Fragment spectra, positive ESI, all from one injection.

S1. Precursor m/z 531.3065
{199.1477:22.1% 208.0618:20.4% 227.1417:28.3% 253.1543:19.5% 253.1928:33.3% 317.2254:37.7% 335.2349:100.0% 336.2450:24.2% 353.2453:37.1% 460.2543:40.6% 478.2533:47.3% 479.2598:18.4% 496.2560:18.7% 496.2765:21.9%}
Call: [M+NH4]+ of C26H43NO7S; a weak lead is CC(CCC(=O)NCCS(=O)(=O)O)C1CCC2C3C(O)CC4CC(=O)CCC4(C)C3CC(O)C12C or something close to it. (p = 0.54). Observed at 4.0 min.
Annotated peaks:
- 199.1477: C15H19+
- 208.0618: C7H14NO4S+
- 227.1417: C16H19O+
- 253.1543: C13H21N2O3+
- 253.1928: C19H25+
- 460.2543: C26H38NO4S+ (H9NO3 lost)
- 479.2598: C25H39N2O5S+ (CH8O2 lost)

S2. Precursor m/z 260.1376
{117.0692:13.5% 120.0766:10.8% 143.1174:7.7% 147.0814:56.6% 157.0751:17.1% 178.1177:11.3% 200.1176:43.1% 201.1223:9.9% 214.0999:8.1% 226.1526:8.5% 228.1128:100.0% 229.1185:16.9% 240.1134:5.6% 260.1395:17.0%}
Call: Ion formula probably C14H18N3O2+. (p = 0.75). Observed at 2.9 min.
Annotated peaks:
- 117.0692: C9H9+ (C5H9N3O2 lost)
- 120.0766: C3H10N3O2+ (C11H8 lost)
- 147.0814: C10H11O+ (C4H7N3O lost)
- 157.0751: C10H9N2+ (C4H9NO2 lost)
- 200.1176: C12H14N3+ (C2H4O2 lost)
- 228.1128: C13H14N3O+ (CH4O lost)
- 260.1395: precursor

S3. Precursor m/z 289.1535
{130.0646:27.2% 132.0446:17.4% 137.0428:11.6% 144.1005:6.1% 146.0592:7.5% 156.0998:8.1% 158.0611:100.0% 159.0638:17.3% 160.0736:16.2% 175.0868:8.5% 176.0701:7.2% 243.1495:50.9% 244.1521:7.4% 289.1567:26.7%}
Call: Likely formula C16H20N2O3 ([M+H]+, ion C16H21N2O3+). Observed at 3.2 min.

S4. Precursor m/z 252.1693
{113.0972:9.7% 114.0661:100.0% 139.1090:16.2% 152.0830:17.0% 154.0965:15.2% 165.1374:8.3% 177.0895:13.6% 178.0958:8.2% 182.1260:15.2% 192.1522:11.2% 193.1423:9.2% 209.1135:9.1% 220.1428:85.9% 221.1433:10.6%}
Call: Mass differences fit CH4O to 220.1428. Tentative formulas, best first: C13H22N3O2+ (68% of fragment height). The first would be C13H21N3O2 as [M+H]+. If C13H22N3O2+: peaks explained: 220.1428 C12H18N3O+, 178.0958 C9H12N3O+, 177.0895 C11H13O2+, 165.1374 C10H17N2+, 154.0965 C7H12N3O+, 114.0661 C4H8N3O+, 113.0972 C7H13O+. Observed at 3.2 min.

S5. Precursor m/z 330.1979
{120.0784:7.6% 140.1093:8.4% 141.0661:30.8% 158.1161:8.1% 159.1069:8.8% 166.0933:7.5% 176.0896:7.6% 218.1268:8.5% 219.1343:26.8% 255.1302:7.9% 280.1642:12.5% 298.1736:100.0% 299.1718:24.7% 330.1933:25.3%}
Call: Mass differences fit CH4O to 298.1736. Observed at 3.0 min.

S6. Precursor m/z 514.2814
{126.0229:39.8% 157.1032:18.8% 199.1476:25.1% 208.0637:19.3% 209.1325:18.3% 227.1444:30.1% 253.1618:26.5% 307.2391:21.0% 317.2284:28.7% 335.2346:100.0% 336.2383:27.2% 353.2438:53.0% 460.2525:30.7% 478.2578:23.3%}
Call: [M+H]+ of C26H43NO7S; best candidate, uncertain: 7-oxo-taurodeoxycholate, CC(CCC(=O)NCCS(=O)(=O)O)C1CCC2C3C(=O)CC4CC(O)CCC4(C)C3CC(O)C12C. (p = 0.68). Observed at 4.1 min.
Chance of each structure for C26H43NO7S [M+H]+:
- 7-oxo-taurodeoxycholate, CC(CCC(=O)NCCS(=O)(=O)O)C1CCC2C3C(=O)CC4CC(O)CCC4(C)C3CC(O)C12C, p=0.68
- other, p=0.32
Annotated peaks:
- 126.0229: C2H8NO3S+
- 157.1032: C9H17S+
- 199.1476: C15H19+
- 208.0637: C7H14NO4S+
- 209.1325: C16H17+
- 307.2391: C23H31+
- 335.2346: C24H31O+ (C2H13NO6S lost)
- 353.2438: C24H33O2+ (C2H11NO5S lost)
- 460.2525: C26H38NO4S+ (3 H2O lost)
- 478.2578: C26H40NO5S+ (2 H2O lost)

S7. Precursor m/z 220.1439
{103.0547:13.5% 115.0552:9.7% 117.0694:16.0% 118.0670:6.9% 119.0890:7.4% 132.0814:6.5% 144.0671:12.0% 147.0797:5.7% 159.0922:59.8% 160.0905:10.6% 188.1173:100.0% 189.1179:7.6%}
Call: Mass differences fit CH4O to 188.1173. Tentative formulas, best first: C12H18N3O+ (65% of fragment height). The first would be C12H17N3O as [M+H]+. If C12H18N3O+: assigned ions: 188.1173 C11H14N3+, 159.0922 C10H11N2+, 147.0797 C10H11O+, 132.0814 C9H10N+, 117.0694 C9H9+, 115.0552 C9H7+, 103.0547 C8H7+. Observed at 2.9 min.

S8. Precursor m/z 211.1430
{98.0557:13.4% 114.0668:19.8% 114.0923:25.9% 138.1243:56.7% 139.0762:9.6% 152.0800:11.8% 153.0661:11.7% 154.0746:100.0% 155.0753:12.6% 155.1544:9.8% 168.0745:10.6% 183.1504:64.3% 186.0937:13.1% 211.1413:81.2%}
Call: [M+H]+ of C11H18N2O2; a weak lead is Cyclo(proline-leucine), CC(C)CC1NC(=O)C2CCCN2C1=O or something close to it. Observed at 2.7 min.

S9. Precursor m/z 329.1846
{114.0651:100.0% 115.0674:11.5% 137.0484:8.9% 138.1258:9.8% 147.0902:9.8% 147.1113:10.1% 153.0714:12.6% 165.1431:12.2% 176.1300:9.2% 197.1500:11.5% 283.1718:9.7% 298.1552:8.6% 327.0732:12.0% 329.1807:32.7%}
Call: Composition C19H25N2O3+; not identified further. This scan alone may not settle the call. Much of the strong signal is not assigned to this ion. Observed at 3.8 min.

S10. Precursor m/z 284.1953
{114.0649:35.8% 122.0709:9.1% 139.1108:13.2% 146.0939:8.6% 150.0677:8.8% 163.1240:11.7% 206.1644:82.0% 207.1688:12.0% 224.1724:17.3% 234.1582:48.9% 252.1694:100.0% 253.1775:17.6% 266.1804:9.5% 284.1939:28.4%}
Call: Likely formula C14H25N3O3 ([M+H]+, ion C14H26N3O3+). (p = 0.72). Observed at 3.3 min.
Annotated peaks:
- 114.0649: C4H8N3O+ (C10H18O2 lost)
- 122.0709: C6H8N3+ (C8H18O3 lost)
- 139.1108: C9H15O+ (C5H11N3O2 lost)
- 206.1644: C12H20N3+ (C2H6O3 lost)
- 234.1582: C13H20N3O+ (CH6O2 lost)
- 252.1694: C13H22N3O2+ (CH4O lost)
- 284.1939: precursor

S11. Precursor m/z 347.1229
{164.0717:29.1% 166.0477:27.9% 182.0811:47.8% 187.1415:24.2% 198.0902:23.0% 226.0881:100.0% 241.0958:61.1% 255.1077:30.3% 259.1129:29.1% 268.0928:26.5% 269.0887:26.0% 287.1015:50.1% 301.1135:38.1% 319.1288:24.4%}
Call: Ion formula probably C17H19N2O6+. This scan alone may not settle the call. Observed at 2.9 min.

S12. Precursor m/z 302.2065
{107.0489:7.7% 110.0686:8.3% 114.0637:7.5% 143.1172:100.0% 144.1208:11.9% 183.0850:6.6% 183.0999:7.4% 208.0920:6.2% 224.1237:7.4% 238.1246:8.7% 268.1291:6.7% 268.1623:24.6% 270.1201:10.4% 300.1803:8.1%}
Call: Ion formula probably C14H28N3O4+. This scan alone may not settle the call. (p = 0.75). Observed at 2.9 min.
Chance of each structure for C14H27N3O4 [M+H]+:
- Val-Ala-Ile, CCC(C)C(NC(=O)C(C)NC(=O)C(N)C(C)C)C(=O)O, p=0.13
- Gly-Ile-Ile, CCC(C)C(NC(=O)C(NC(=O)CN)C(C)CC)C(=O)O, p=0.05
- Gly-Leu-Ile, CCC(C)C(NC(=O)C(CC(C)C)NC(=O)CN)C(=O)O, p=0.03
- other, p=0.79
Annotated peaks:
- 107.0489: C7H7O+ (C7H21N3O3 lost)
- 143.1172: C7H15N2O+ (C7H13NO3 lost)
- 183.0999: C10H15O3+ (C4H13N3O lost)
- 268.1623: C13H22N3O3+ (CH6O lost)

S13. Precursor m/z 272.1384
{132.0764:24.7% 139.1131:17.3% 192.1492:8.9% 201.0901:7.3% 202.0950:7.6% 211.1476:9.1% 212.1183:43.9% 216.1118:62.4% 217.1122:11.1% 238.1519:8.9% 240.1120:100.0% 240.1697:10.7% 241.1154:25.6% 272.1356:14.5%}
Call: Likely formula C15H17N3O2 ([M+H]+, ion C15H18N3O2+). (p = 0.70). Observed at 3.2 min.
Annotated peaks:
- 132.0764: C4H10N3O2+ (C11H8 lost)
- 201.0901: C13H13O2+ (C2H5N3 lost)
- 202.0950: C11H12N3O+ (C4H6O lost)
- 212.1183: C13H14N3+ (C2H4O2 lost)
- 216.1118: C12H14N3O+ (C3H4O lost)
- 240.1120: C14H14N3O+ (CH4O lost)
- 272.1356: precursor

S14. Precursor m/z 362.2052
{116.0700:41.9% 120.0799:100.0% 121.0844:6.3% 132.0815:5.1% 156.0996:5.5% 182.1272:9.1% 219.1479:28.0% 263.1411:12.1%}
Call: Likely formula C19H27N3O4 ([M+H]+, ion C19H28N3O4+). (p = 0.78). Observed at 2.8 min.
Chance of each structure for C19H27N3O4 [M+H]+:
- Val-Phe-Pro, CC(C)C(N)C(=O)NC(Cc1ccccc1)C(=O)N1CCCC1C(=O)O, p=0.22
- Phe-Val-Pro, CC(C)C(NC(=O)C(N)Cc1ccccc1)C(=O)N1CCCC1C(=O)O, p=0.16
- CCCC(N)C(=O)NC(Cc1ccccc1)C(=O)N1CCCC1C(=O)O (in silico), p=0.04
- other, p=0.58
Annotated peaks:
- 116.0700: C5H10NO2+
- 120.0799: C8H10N+
- 132.0815: C9H10N+
- 182.1272: C9H16N3O+ (C10H12O3 lost)
- 219.1479: C13H19N2O+ (C6H9NO3 lost)

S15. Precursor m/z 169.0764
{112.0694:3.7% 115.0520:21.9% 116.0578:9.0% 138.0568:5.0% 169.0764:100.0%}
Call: Composition C11H9N2+; not identified further. This scan alone may not settle the call. Observed at 2.6 min.

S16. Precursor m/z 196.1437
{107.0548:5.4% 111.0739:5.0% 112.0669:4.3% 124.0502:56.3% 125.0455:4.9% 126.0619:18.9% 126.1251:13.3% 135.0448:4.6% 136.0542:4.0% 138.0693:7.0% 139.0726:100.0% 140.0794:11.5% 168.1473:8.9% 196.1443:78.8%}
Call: Likely formula C10H17N3O ([M+H]+, ion C10H18N3O+). This scan alone may not settle the call. (p = 0.74). Observed at 3.3 min.
Annotated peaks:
- 124.0502: C5H6N3O+ (C5H12 lost)
- 196.1443: precursor

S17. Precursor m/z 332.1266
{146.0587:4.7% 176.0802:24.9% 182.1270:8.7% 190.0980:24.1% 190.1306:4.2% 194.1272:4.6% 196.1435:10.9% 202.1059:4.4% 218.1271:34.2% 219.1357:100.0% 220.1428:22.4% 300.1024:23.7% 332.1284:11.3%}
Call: Mass differences fit CH4O to 300.1024. Tentative formulas, best first: C13H22N3O5S+ (91% of fragment height). Observed at 3.4 min.

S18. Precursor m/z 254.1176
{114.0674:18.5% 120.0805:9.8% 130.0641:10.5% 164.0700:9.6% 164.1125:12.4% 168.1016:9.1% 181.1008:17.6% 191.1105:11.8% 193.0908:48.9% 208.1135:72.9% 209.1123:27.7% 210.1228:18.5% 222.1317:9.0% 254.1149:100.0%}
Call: Ion formula probably C16H16NO2+. This scan alone may not settle the call. Observed at 2.2 min.

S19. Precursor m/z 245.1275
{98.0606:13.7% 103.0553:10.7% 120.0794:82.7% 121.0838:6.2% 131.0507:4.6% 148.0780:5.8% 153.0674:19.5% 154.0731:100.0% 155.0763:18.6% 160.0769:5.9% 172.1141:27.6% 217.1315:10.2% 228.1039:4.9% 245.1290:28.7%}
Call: [M+H]+ of C14H16N2O2; a weak lead is cyclo(L-Phe-D-Pro), O=C1NC(Cc2ccccc2)C(=O)N2CCCC12 or something close to it. This scan alone may not settle the call. (p = 0.60). Observed at 3.1 min.
Chance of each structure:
- cyclo(L-Phe-D-Pro), O=C1NC(Cc2ccccc2)C(=O)N2CCCC12 as [M+H]+, p=0.60
- Prolylyphenylalanine, O=C(O)C(Cc1ccccc1)NC(=O)C1CCCN1 as [M+H-H2O]+, p=0.04
- CC=C1C(O)=NC(Cc2ccccc2)C(=O)N1C as [M+H]+ (in silico), p=0.04
- other, p=0.32
Annotated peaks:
- 98.0606: C5H8NO+ (C9H9NO lost)
- 103.0553: C8H7+ (C6H10N2O2 lost)
- 120.0794: C8H10N+ (C6H7NO2 lost)
- 217.1315: C13H17N2O+ (CO lost)
- 245.1290: precursor

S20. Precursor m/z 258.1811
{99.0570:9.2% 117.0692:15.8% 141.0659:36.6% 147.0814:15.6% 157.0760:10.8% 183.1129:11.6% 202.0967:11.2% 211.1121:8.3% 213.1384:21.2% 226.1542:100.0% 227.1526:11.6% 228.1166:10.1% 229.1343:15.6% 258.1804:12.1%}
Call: Mass differences fit CH4O to 226.1542. Tentative formulas, best first: C12H24N3O3+ (52% of fragment height). Observed at 3.0 min.

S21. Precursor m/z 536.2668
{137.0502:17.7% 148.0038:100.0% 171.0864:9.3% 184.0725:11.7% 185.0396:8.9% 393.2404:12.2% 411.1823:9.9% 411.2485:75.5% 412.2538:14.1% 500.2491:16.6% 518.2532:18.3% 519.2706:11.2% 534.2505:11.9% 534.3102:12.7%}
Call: Ion formula probably C26H43NNaO7S+. (p = 0.75). Observed at 4.0 min.
Annotated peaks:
- 184.0725: C10H11NNaO+
- 411.2485: C24H36NaO4+ (C2H7NO3S lost)
- 518.2532: C26H41NNaO6S+ (H2O lost)

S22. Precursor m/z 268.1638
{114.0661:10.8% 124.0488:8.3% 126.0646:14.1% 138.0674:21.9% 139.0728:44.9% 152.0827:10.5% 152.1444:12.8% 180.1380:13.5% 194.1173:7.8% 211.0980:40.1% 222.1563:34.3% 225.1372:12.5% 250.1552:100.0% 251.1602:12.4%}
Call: Likely formula C13H21N3O3 ([M+H]+, ion C13H22N3O3+). (p = 0.90). Observed at 3.3 min.
Annotated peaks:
- 114.0661: C4H8N3O+ (C9H14O2 lost)
- 124.0488: C5H6N3O+ (C8H16O2 lost)
- 126.0646: C5H8N3O+ (C8H14O2 lost)
- 180.1380: C11H18NO+ (C2H4N2O2 lost)
- 194.1173: C11H16NO2+ (C2H6N2O lost)
- 250.1552: C13H20N3O2+ (H2O lost)

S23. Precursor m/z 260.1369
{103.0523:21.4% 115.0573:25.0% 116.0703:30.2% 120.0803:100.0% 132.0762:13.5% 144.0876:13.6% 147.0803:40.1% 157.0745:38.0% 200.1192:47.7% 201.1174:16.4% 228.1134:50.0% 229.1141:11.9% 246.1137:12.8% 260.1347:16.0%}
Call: Fragments with one fitting formula: 120.0803 C8H10N+, 116.0703 C5H10NO2+. Possible markers: 120.0803 (phenylalanine immonium). Tentative formulas, best first: C14H18N3O2+ (60% of fragment height). Observed at 2.4 min.

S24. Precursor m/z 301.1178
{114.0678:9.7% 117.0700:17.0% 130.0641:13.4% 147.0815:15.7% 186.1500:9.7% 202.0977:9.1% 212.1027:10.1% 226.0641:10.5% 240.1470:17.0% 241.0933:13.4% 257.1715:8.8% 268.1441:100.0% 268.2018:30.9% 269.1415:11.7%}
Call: Composition C16H17N2O4+; not identified further. This scan alone may not settle the call. Much of the strong signal is not assigned to this ion. Observed at 3.7 min.

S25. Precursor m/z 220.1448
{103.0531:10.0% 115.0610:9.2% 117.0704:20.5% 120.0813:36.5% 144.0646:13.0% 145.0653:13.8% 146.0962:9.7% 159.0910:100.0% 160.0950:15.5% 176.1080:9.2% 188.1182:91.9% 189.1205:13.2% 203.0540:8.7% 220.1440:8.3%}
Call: Mass differences fit CH4O to 188.1182. Fragments with one fitting formula: 146.0962 C10H12N+, 120.0813 C8H10N+, 117.0704 C9H9+. Possible markers: 120.0813 (phenylalanine immonium). Tentative formulas, best first: C12H18N3O+ (58% of fragment height). Observed at 2.5 min.

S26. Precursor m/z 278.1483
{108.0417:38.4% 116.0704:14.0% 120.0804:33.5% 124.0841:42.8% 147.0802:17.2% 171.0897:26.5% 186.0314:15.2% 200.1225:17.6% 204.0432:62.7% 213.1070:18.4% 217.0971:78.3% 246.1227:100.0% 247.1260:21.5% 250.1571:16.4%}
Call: Mass differences fit CH4O to 246.1227. Fragments with one fitting formula: 120.0804 C8H10N+, 116.0704 C5H10NO2+. Possible markers: 120.0804 (phenylalanine immonium). Observed at 2.8 min.

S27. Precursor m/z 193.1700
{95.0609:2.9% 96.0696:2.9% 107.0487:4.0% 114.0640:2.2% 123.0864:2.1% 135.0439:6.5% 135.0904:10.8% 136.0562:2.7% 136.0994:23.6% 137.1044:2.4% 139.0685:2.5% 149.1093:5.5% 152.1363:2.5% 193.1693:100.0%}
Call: Likely formula C12H20N2 ([M+H]+, ion C12H21N2+). (p = 0.80). Observed at 3.4 min.
Chance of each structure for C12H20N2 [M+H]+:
- 2,3,5-Trimethyl-6-(2-methylbutyl)pyrazine, CCC(C)Cc1nc(C)c(C)nc1C, p=0.14
- Pyrazine, trimethyl(3-methylbutyl)-, Cc1nc(C)c(CCC(C)C)nc1C, p=0.06
- other, p=0.80
Annotated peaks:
- 95.0609: C5H7N2+ (C7H14 lost)
- 135.0904: C8H11N2+ (C4H10 lost)

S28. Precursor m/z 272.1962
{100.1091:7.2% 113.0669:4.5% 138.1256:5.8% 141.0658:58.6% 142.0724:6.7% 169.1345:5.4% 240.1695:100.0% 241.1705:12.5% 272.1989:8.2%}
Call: Ion formula probably C13H26N3O3+. Another ion of the same compound would help confirm this. (p = 0.83). Observed at 3.5 min.
Annotated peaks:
- 141.0658: C6H9N2O2+ (C7H17NO lost)
- 169.1345: C9H17N2O+ (C4H9NO2 lost)
- 240.1695: C12H22N3O2+ (CH4O lost)
- 272.1989: precursor

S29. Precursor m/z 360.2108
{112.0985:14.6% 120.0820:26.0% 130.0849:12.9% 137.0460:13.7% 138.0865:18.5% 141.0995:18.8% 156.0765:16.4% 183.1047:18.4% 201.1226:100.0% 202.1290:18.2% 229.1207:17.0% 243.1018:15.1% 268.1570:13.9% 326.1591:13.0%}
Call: Likely formula C16H29N3O6 ([M+H]+, ion C16H30N3O6+). Likely class: Polypeptides. This scan alone may not settle the call. (p = 0.83). Observed at 3.0 min.
Chance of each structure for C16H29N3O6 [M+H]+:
- Asp-Ile-Ile, CCC(C)C(NC(=O)C(NC(=O)C(N)CC(=O)O)C(C)CC)C(=O)O, p=0.09
- Asp-Leu-Ile, CCC(C)C(NC(=O)C(CC(C)C)NC(=O)C(N)CC(=O)O)C(=O)O, p=0.06
- Asp-Leu-Leu, CC(C)CC(NC(=O)C(CC(C)C)NC(=O)C(N)CC(=O)O)C(=O)O, p=0.06
- Asp-Ile-Leu, CCC(C)C(NC(=O)C(N)CC(=O)O)C(=O)NC(CC(C)C)C(=O)O, p=0.06
- other, p=0.73
Annotated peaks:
- 130.0849: C6H12NO2+
- 138.0865: C3H12N3O3+
- 156.0765: C6H10N3O2+
- 201.1226: C9H17N2O3+ (C7H13NO3 lost)
- 229.1207: C15H17O2+ (CH13N3O4 lost)

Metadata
Source given for the study: animalia
Acquired on: maXis
Preparation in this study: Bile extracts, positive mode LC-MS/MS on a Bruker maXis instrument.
Method: positive mode LC-MS/MS, maXis
Material: intestine
Title: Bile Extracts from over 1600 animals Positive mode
